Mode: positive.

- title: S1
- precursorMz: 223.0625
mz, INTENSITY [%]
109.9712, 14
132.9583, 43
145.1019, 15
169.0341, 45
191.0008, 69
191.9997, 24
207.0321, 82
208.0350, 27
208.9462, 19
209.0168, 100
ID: Likely metal adduct ion. Estimated probability 0.67. RT = 473 s

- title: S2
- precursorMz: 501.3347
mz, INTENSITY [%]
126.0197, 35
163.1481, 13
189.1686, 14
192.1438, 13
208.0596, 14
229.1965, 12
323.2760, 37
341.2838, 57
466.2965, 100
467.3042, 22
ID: Composition C26H49N2O5S+; not identified further. Estimated probability 0.99. RT = 396 s.
Peak formulas, by exact mass: 163.1481 = C12H19+ | 208.0596 = C10H10NO4+ | 229.1965 = C14H29S+ | 323.2760 = C21H39S+ | 341.2838 = C24H37O+ | 466.2965 = C26H44NO4S+ (H2O + NH3 lost) | 467.3042 = C26H45NO4S+•
Chance of each structure for C26H45NO5S [M+NH4]+: CC(CCC(=O)NCCS(=O)(=O)O)C1CCC2C3C(O)CC4CCCCC4(C)C3CCC12C: 0.08 | CC(CCC(=O)NCCS(=O)(=O)O)C1CCC2C3CCC4CC(O)CCC4(C)C3CC(C)C12: 0.04 | none of these: 0.88

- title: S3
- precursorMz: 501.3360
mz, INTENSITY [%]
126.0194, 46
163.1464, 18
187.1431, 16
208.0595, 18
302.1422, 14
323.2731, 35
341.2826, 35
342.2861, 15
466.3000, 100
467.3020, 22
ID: [M+NH4]+ of C26H45NO5S; probably Taurolithocholic acid, CC(CCC(=O)NCCS(=O)(=O)O)C1CCC2C3CCC4CC(O)CCC4(C)C3CCC12C or a near isomer. Estimated probability 0.88. RT = 524 s.
Peak formulas, by exact mass: 187.1431 = C9H19N2O2+ | 208.0595 = C10H10NO4+ | 302.1422 = C14H24NO4S+ | 323.2731 = C24H35+ | 341.2826 = C24H37O+ | 466.3000 = C26H44NO4S+ (H2O + NH3 lost)
Chance of each structure for C26H45NO5S [M+NH4]+: Taurolithocholic acid, CC(CCC(=O)NCCS(=O)(=O)O)C1CCC2C3CCC4CC(O)CCC4(C)C3CCC12C: 0.20 | CC(CCC(=O)NCCS(=O)(=O)O)C1CCC2C3CCC4CC(O)CCC4(C)C3CC(C)C12: 0.03 | none of these: 0.77

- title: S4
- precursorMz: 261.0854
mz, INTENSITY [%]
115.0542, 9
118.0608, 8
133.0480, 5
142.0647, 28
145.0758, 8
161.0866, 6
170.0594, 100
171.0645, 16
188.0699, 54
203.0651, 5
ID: [M+H]+ of C13H12N2O4; best candidate, uncertain: O=C(O)C1Cc2c([nH]c3ccccc23)C(C(=O)O)N1. Estimated probability 0.58. RT = 462 s.
Peak formulas, by exact mass: 115.0542 = C9H7+ | 142.0647 = C10H8N+ | 145.0758 = C9H9N2+ | 170.0594 = C11H8NO+ (C2H5NO3 lost) | 188.0699 = C11H10NO2+ (C2H3NO2 lost)
Chance of each structure for C13H12N2O4 [M+H]+: O=C(O)C1Cc2c([nH]c3ccccc23)C(C(=O)O)N1: 0.58 | none of these: 0.42

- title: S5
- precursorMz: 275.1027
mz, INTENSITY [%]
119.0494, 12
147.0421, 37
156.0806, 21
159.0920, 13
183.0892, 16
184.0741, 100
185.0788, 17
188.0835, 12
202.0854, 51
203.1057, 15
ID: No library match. No confident formula. By mass alone: 156.0806 C11H10N+. RT = 488 s

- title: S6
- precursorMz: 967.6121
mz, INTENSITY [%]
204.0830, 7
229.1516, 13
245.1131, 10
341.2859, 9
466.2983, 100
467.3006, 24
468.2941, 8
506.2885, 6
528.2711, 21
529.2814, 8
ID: Tentative composition C52H91N2O10S2+. Estimated probability 0.90. RT = 401 s.
Peak formulas, by exact mass: 204.0830 = C12H14NS+ | 341.2859 = C21H41OS+

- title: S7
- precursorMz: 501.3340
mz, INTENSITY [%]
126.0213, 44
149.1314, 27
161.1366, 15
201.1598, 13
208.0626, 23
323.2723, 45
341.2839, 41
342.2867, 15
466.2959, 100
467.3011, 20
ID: [M+NH4]+ of C26H45NO5S; a weak lead is Taurolithocholic acid, CC(CCC(=O)NCCS(=O)(=O)O)C1CCC2C3CCC4CC(O)CCC4(C)C3CCC12C or something close to it. Estimated probability 0.64. RT = 491 s.
Peak formulas, by exact mass: 126.0213 = C2H8NO3S+ | 149.1314 = C11H17+ | 201.1598 = C10H21N2O2+ | 323.2723 = C24H35+ | 341.2839 = C24H37O+ | 466.2959 = C26H44NO4S+ (H2O + NH3 lost)
Chance of each structure for C26H45NO5S [M+NH4]+: CC(CCC(=O)NCCS(=O)(=O)O)C1CCC2C3C(O)CC4CCCCC4(C)C3CCC12C: 0.07 | Taurolithocholic acid, CC(CCC(=O)NCCS(=O)(=O)O)C1CCC2C3CCC4CC(O)CCC4(C)C3CCC12C: 0.03 | none of these: 0.90

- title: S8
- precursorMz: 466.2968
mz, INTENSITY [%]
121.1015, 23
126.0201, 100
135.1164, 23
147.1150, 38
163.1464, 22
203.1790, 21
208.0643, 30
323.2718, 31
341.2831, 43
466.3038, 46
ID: Composition C26H44NO4S+; not identified further. Class: Steroids and steroid derivatives. Estimated probability 1.00. RT = 515 s.
Peak formulas, by exact mass: 121.1015 = C9H13+ | 135.1164 = C10H15+ | 203.1790 = C15H23+ | 208.0643 = C7H14NO4S+ | 323.2718 = C24H35+ | 341.2831 = C24H37O+

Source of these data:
MS platform: maXis
Run type: blank
Method: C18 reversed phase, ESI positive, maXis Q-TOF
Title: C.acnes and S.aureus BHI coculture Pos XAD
